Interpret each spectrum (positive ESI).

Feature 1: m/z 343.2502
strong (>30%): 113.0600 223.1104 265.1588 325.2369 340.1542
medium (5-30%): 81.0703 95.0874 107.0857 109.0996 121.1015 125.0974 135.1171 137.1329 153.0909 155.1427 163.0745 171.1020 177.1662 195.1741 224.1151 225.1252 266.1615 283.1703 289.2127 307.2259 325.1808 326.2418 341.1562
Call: By mass alone: 137.1329 C10H17+, 135.1171 C10H15+, 125.0974 C8H13O+, 121.1015 C9H13+, 107.0857 C8H11+, 81.0703 C6H9+. RT = 475 s

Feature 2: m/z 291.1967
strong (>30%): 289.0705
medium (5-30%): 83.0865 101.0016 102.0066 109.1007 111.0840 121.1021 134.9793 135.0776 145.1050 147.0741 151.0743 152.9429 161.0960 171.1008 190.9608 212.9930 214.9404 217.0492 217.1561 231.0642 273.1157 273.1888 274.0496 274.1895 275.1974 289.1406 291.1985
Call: Ion formula probably C18H27O3+. Much of the strong signal is not assigned to this ion. RT = 486 s

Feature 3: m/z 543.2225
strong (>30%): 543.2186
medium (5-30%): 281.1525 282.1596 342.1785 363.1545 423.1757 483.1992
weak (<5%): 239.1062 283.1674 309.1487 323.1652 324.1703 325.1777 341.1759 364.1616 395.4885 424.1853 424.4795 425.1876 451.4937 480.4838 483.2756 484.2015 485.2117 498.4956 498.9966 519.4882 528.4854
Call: The ion is C27H36NaO10+. A better scan would help confirm this. RT = 481 s

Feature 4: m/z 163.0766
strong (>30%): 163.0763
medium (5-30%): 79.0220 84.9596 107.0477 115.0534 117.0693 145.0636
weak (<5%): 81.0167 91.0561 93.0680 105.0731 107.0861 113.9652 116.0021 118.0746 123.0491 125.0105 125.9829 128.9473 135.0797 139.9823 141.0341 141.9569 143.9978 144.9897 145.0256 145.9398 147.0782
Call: Likely formula C10H10O2 ([M+H]+, ion C10H11O2+). RT = 466 s

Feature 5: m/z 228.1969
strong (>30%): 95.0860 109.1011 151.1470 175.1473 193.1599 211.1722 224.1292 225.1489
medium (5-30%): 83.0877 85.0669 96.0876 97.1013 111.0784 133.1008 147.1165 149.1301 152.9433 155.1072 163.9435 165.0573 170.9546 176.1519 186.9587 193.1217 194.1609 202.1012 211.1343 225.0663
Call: Losses from the precursor: H2O + NH3 to 193.1599. By mass alone: 109.1011 C8H13+, 97.1013 C7H13+, 95.0860 C7H11+. RT = 467 s

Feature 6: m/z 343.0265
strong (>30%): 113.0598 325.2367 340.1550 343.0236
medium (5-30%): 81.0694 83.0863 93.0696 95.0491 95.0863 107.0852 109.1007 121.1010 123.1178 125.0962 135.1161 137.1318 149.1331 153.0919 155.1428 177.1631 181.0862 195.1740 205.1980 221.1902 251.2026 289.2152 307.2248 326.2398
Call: By mass alone: 123.1178 C9H15+, 121.1010 C9H13+, 109.1007 C8H13+, 107.0852 C8H11+, 95.0863 C7H11+, 93.0696 C7H9+, 83.0863 C6H11+, 81.0694 C6H9+. RT = 474 s

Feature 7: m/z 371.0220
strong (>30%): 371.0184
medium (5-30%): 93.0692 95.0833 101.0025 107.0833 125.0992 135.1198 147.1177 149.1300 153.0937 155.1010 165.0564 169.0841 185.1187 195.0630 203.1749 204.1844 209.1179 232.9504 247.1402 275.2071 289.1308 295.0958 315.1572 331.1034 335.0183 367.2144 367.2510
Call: Ion formula probably C16H12NaO7S+. A better scan would help confirm this. RT = 482 s

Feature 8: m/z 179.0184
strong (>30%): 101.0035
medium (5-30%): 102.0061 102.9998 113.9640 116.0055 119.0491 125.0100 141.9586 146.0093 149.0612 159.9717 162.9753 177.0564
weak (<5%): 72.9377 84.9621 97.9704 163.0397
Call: The ion is C4H12NaO2S2+. A better scan would help confirm this. (p = 0.91). RT = 469 s.
Peak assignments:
- 101.0035 C2H6NaOS+ (C2H6OS lost)
- 125.0100 C3H9OS2+ (CH3NaO lost)

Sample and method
Acquired on: Maxis II HD Bruker q-TOF
Material: NIH natural products library plate 15
Method: filtering window 8 Da
Project: Filtering window from 0.5 to 10 Da - NIH natural products plate 15
Tags: Spectral libraries, Filtering windows, NIH
